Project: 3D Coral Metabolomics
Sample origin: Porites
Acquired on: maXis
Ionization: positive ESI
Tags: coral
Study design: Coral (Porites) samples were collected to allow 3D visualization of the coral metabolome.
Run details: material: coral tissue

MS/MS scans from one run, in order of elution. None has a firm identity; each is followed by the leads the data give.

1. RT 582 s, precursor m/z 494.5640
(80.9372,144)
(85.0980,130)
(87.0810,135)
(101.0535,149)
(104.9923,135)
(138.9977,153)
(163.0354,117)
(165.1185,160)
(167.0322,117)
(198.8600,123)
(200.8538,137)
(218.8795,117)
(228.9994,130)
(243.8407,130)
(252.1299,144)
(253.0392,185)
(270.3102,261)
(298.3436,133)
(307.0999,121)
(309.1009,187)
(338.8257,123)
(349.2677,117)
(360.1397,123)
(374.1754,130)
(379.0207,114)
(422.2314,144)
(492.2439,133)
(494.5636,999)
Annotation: Best ion formula, uncertain: C34H72N+. This scan alone may not settle the call. Much of the strong signal is not assigned to this ion.

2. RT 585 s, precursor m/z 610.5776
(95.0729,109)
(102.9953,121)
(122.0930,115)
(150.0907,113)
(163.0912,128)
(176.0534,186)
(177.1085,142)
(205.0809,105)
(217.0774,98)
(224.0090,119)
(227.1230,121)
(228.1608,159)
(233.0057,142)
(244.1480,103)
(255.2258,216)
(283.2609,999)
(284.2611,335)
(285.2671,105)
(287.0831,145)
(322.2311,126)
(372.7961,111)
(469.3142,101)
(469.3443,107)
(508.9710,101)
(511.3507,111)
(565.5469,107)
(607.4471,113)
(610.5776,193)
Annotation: Best ion formula, uncertain: C38H76NO4+.

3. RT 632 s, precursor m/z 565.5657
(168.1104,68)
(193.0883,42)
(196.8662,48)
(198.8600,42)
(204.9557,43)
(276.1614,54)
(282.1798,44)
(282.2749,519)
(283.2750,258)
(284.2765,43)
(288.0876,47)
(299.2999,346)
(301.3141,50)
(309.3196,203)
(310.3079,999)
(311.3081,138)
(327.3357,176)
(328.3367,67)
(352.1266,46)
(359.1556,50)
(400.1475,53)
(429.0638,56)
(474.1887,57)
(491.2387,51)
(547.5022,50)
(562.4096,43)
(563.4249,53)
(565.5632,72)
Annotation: C36H73N2O2+; most likely C36H72N2O2 as [M+H]+. No structure assigned. (p = 0.77).
Candidates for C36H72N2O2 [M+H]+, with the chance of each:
  N-[2-(hexadecanoylamino)ethyl]octadecanamide, CCCCCCCCCCCCCCCCCC(=O)NCCNC(=O)CCCCCCCCCCCCCCC: 0.36
  N-[4-(hexadecanoylamino)butyl]hexadecanamide, CCCCCCCCCCCCCCCC(=O)NCCCCNC(=O)CCCCCCCCCCCCCCC: 0.20
  other: 0.44
Fragment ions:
  283.2750 = C17H35N2O+
  310.3079 = C20H40NO+
  311.3081 = C19H39N2O+
  327.3357 = C20H43N2O+
  565.5632 = C36H73N2O2+ (precursor)

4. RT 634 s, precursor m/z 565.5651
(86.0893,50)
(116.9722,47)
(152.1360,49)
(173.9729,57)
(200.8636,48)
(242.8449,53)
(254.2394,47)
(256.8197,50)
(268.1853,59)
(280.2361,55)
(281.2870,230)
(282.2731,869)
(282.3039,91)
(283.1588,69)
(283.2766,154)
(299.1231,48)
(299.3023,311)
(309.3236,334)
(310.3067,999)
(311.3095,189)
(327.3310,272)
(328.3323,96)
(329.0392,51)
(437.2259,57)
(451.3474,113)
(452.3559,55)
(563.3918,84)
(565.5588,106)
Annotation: Best ion formula, uncertain: C36H73N2O2+. This scan alone may not settle the call. Much of the strong signal is not assigned to this ion.

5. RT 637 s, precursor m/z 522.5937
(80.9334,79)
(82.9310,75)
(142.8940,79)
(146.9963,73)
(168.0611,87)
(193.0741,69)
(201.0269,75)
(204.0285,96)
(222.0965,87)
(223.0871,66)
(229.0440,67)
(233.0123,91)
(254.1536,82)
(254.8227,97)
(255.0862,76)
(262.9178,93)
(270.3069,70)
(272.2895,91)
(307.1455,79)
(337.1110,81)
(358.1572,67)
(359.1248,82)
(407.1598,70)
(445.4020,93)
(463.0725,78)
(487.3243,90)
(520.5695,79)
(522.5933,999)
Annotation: Best ion formula, uncertain: C36H76N+. This scan alone may not settle the call.

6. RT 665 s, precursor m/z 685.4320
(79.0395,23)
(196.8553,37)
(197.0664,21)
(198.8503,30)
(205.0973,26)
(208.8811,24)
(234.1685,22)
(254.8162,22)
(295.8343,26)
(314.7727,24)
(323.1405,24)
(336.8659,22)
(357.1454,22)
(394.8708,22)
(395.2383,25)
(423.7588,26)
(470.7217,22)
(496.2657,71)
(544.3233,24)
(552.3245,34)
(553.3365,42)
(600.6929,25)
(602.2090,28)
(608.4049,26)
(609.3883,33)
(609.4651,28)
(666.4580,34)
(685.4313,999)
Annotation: Ion formula C42H63NaO4P+; adduct and structure open. This ion alone may not settle the call.

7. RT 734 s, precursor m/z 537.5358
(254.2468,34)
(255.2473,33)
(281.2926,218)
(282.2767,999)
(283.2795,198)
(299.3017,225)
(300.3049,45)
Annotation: Best ion formula, uncertain: C34H69N2O2+. This scan alone may not settle the call.

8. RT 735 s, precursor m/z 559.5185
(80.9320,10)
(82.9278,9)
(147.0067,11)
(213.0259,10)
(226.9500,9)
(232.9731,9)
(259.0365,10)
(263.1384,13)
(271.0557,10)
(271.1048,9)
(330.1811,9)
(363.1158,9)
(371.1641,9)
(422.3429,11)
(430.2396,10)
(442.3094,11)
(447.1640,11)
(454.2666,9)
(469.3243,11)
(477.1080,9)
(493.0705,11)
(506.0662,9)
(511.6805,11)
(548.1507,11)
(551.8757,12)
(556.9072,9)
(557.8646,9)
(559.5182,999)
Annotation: Best ion formula, uncertain: C34H68N2NaO2+. This ion alone may not settle the call.
